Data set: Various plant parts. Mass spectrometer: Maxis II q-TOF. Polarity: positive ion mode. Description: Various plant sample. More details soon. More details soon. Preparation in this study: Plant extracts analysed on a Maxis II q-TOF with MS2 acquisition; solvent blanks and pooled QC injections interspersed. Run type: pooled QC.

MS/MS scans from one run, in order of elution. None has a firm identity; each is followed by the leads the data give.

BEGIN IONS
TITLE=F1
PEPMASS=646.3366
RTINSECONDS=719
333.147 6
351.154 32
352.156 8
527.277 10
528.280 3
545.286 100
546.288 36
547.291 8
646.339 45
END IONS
Best ion formula, uncertain: C38H48NO8+. A better scan would help confirm this.

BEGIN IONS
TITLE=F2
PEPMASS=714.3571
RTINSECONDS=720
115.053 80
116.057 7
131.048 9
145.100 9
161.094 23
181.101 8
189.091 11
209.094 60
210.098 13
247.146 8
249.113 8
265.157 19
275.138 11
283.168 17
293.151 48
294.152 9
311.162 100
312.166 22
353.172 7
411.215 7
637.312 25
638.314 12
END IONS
Fragment formulas: 311.162 C20H23O3+, 209.094 C15H13O+, 115.053 C9H7+. C42H52NO9+; most likely C42H48O9 as [M+NH4]+. No structure assigned.

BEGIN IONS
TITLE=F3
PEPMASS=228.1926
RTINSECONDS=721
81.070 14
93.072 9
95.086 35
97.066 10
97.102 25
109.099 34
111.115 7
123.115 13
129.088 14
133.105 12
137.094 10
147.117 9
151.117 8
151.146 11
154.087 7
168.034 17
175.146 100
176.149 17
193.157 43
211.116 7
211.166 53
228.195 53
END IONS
C13H26NO2+; most likely C13H22O2 as [M+NH4]+. No structure assigned.

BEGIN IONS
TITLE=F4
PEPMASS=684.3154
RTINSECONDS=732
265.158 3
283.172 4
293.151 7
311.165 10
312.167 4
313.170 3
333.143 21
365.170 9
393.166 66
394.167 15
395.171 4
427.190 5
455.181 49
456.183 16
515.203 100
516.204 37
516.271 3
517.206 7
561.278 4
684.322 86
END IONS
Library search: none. Candidate ion formulas, none certain: C33H51NO12P+ (score 0.25, explains 100%); C40H46NO9+ (score 0.10, explains 100%).

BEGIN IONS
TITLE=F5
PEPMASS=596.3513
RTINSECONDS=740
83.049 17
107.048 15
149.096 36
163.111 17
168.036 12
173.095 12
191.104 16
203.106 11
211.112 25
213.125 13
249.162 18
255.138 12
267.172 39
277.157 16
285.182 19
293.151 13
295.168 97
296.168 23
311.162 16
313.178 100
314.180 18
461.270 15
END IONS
Best ion formula, uncertain: C35H50NO7+. A better scan would help confirm this.

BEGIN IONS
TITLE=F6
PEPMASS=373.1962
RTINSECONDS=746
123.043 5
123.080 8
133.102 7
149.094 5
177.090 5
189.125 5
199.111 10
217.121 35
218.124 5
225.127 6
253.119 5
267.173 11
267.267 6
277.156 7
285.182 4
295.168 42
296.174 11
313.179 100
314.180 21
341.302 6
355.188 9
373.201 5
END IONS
Best ion formula, uncertain: C22H29O5+.

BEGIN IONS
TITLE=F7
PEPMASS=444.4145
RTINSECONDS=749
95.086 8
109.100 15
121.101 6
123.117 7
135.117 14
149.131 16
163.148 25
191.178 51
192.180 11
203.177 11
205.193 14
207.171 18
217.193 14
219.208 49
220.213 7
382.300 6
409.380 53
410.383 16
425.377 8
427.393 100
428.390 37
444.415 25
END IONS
Best ion formula, uncertain: C30H54NO+. This ion alone may not settle the call.

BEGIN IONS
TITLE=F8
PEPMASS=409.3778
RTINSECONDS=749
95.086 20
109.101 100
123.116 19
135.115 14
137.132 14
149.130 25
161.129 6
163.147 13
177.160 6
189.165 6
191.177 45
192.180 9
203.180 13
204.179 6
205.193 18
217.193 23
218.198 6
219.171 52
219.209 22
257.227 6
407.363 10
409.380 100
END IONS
Composition C30H49+; not identified further. A better scan would help confirm this.
